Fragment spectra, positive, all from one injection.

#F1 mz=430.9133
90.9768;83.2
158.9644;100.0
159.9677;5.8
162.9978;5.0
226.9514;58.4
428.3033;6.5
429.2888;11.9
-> Reads as inorganic or metal-containing ion. tR 719 s.

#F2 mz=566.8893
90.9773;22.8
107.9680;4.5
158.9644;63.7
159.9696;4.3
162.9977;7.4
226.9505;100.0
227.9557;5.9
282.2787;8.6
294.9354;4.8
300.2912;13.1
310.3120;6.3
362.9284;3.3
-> Reads as inorganic or metal-containing ion. tR 728 s.

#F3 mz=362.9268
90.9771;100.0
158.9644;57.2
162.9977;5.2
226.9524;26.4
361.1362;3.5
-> Reads as inorganic or metal-containing ion. tR 718 s.

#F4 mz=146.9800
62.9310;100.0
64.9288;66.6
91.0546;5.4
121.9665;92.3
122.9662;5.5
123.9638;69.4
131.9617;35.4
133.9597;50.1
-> Reads as inorganic or metal-containing ion. tR 734 s.

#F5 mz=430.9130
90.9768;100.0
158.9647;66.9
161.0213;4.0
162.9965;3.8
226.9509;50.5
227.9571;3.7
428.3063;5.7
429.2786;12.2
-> Reads as inorganic or metal-containing ion. tR 686 s.

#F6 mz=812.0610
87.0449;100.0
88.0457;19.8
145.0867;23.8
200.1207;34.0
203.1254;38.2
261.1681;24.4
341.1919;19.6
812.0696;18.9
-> Formula: undetermined. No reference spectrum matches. tR 619 s.

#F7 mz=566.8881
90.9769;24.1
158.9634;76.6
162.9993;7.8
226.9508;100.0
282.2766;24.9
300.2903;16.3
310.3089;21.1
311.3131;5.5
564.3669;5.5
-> Reads as salt cluster ion (C8O8F12Na5+). tR 666 s.

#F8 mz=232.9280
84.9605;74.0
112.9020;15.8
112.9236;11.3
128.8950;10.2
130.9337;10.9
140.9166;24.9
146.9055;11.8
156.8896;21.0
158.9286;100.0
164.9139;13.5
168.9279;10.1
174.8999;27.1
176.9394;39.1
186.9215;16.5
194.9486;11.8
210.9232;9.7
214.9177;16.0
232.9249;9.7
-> Reads as inorganic or metal-containing ion. tR 743 s.

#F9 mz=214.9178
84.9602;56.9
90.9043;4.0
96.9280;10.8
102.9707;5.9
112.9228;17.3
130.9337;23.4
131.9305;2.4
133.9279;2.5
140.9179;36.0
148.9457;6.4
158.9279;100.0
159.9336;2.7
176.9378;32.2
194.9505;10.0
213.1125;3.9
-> Reads as inorganic or metal-containing ion. tR 741 s.

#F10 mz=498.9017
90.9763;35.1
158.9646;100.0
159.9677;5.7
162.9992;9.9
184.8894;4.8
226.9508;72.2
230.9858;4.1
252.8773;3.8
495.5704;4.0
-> Reads as salt cluster ion (C7H3O10F6Na6+). tR 726 s.

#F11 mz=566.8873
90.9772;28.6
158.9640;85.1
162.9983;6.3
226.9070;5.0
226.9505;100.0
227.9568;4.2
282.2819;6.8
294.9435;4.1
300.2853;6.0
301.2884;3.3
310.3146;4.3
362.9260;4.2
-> Reads as inorganic or metal-containing ion. tR 696 s.

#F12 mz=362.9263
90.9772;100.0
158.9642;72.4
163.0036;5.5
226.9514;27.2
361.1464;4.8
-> Reads as inorganic or metal-containing ion. tR 685 s.

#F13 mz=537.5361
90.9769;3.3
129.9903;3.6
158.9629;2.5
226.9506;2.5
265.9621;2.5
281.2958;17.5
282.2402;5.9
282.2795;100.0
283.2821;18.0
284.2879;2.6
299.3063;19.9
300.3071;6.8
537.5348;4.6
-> [M+H]+ of C34H68N2O2; a weak lead is N-[2-(hexadecanoylamino)ethyl]hexadecanamide, CCCCCCCCCCCCCCCC(=O)NCCNC(=O)CCCCCCCCCCCCCCC or something close to it. Class: Fatty Acyls. This scan alone may not settle the call. tR 705 s.
Fragment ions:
  281.2958 C18H37N2+
  282.2795 C18H36NO+
  299.3063 C18H39N2O+
  537.5348 C34H69N2O2+ (precursor)
Structure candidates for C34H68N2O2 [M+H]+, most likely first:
  N-[2-(hexadecanoylamino)ethyl]hexadecanamide, CCCCCCCCCCCCCCCC(=O)NCCNC(=O)CCCCCCCCCCCCCCC 0.63
  none of these 0.37

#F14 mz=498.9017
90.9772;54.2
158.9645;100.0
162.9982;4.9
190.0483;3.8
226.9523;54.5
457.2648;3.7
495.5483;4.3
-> Reads as salt cluster ion (C7H3O10F6Na6+). tR 693 s.

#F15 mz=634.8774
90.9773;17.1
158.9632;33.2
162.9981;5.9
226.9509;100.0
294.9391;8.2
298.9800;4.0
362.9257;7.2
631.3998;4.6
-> Reads as inorganic or metal-containing ion. tR 713 s.

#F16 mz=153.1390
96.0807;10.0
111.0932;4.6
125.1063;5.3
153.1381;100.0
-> Ion formula C9H17N2+; adduct and structure open. Class: Azepanes. This scan alone may not settle the call. tR 713 s.
Fragment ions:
  96.0807 C6H10N+ (C3H7N lost)
  153.1381 C9H17N2+ (precursor)

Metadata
Acquired on: maXis
Run type: blank
Method: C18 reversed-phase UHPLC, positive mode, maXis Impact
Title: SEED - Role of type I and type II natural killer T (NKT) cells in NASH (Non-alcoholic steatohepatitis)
